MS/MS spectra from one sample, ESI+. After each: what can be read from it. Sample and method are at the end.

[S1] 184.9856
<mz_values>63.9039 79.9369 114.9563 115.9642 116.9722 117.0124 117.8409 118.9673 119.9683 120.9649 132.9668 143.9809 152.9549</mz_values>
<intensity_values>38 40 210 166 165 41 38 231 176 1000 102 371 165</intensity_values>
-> Reads as inorganic or metal-containing ion. RT = 250 s

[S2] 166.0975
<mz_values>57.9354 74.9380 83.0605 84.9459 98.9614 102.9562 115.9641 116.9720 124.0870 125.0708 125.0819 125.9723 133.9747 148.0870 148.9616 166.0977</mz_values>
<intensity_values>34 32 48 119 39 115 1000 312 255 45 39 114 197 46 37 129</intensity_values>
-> Ion formula probably C8H12N3O+. The call may need more than this one scan. Much of the strong signal is not assigned to this ion. RT = 224 s

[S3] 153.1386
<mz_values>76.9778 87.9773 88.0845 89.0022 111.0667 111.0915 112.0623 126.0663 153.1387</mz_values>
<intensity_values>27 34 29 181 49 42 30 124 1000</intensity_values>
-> The ion is C9H17N2+. This ion alone may not settle the call. RT = 234 s

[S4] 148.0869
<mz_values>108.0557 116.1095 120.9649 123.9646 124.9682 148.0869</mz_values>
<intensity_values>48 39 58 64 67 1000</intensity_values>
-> Ion formula probably C8H10N3+. A better scan would help confirm this. RT = 227 s

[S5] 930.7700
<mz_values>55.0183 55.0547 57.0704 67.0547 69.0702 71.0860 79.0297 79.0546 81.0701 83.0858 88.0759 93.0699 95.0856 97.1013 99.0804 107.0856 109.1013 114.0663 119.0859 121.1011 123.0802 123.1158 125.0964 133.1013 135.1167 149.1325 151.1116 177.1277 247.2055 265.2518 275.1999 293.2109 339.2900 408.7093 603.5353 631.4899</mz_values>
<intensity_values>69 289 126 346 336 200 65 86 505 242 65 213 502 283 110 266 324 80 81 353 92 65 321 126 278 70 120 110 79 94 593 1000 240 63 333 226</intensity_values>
<ion>"C3H3O+" "C4H7+" "C4H9+" "C5H7+" "C5H9+" "C5H11+" "" "C6H7+" "C6H9+" "C6H11+" "" "C7H9+" "C7H11+" "C7H13+" "C6H11O+" "C8H11+" "C8H13+" "" "C9H11+" "C9H13+" "C8H11O+" "" "C8H13O+" "C10H13+" "C10H15+" "C11H17+" "C10H15O+" "C12H17O+" "C17H27O+" "C18H33O+" "C18H27O2+" "C18H29O3+" "C21H39O3+" "" "C39H71O4+" "C39H67O6+"</ion>
-> Ion formula probably C57H104NO8+. RT = 224 s

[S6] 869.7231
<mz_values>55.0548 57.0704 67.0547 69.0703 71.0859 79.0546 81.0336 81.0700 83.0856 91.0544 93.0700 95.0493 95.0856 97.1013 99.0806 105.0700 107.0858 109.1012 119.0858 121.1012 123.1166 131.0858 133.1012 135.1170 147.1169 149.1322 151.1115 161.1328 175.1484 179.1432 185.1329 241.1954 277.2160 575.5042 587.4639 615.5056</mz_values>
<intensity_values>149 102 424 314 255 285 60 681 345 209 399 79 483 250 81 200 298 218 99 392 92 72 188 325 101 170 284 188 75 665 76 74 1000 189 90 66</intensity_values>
<ion>"C4H7+" "C4H9+" "C5H7+" "C5H9+" "C5H11+" "C6H7+" "C5H5O+" "C6H9+" "C6H11+" "C7H7+" "C7H9+" "C6H7O+" "C7H11+" "C7H13+" "C6H11O+" "C8H9+" "C8H11+" "C8H13+" "C9H11+" "C9H13+" "C9H15+" "C10H11+" "C10H13+" "C10H15+" "C11H15+" "C11H17+" "C10H15O+" "C12H17+" "C13H19+" "C12H19O+" "C14H17+" "C18H25+" "C18H29O2+" "C37H67O4+" "C37H63O5+" ""</ion>
-> Ion formula probably C55H97O7+. This ion alone may not settle the call. RT = 224 s

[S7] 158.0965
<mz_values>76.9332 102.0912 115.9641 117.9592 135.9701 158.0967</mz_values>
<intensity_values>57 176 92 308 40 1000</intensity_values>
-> Reads as inorganic or metal-containing ion. A better scan would help confirm this. RT = 224 s

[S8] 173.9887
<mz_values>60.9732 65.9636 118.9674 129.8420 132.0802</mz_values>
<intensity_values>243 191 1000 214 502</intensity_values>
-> Reads as inorganic or metal-containing ion. RT = 233 s

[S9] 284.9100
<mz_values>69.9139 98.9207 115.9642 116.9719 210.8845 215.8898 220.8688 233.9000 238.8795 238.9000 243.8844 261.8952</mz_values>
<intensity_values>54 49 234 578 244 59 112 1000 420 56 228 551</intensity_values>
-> Reads as inorganic or metal-containing ion. RT = 227 s

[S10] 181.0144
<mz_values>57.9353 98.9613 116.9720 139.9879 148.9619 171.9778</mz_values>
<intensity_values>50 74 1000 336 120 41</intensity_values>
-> Reads as inorganic or metal-containing ion. RT = 229 s

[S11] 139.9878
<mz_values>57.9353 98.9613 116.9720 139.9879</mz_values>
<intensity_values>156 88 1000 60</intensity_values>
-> Reads as inorganic or metal-containing ion. RT = 251 s

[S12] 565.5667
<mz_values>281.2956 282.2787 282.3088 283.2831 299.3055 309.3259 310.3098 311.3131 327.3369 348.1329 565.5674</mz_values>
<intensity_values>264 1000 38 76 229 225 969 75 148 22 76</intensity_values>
<ion>"C18H37N2+" "C18H36NO+" "" "" "C18H39N2O+" "C20H41N2+" "C20H40NO+" "" "C20H43N2O+" "" "C36H73N2O2+ precursor"</ion>
-> Tentatively N-[2-(hexadecanoylamino)ethyl]octadecanamide, CCCCCCCCCCCCCCCCCC(=O)NCCNC(=O)CCCCCCCCCCCCCCC or a related isomer (C36H72N2O2, [M+H]+). RT = 223 s.
Chance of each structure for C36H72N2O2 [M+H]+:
- N-[2-(hexadecanoylamino)ethyl]octadecanamide, CCCCCCCCCCCCCCCCCC(=O)NCCNC(=O)CCCCCCCCCCCCCCC 0.43
- something else 0.57

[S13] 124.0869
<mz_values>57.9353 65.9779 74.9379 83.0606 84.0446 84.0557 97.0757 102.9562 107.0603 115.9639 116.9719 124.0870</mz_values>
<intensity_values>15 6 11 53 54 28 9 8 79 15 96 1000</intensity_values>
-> The ion is C6H10N3+. RT = 225 s

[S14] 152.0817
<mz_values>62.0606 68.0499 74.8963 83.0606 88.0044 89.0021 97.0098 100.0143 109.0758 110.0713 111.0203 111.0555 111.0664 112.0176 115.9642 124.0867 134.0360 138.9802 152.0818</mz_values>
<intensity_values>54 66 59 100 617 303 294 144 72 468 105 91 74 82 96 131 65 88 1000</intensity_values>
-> Ion formula probably C7H10N3O+. RT = 227 s

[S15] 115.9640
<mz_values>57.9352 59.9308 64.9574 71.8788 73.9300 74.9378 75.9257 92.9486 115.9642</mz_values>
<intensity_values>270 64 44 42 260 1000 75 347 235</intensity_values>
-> Reads as inorganic or metal-containing ion. RT = 232 s

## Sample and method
Instrument: Q Exactive
Run type: blank
Study: ABX 3D Mouse Plates 22-28
Tags: 3DMouse
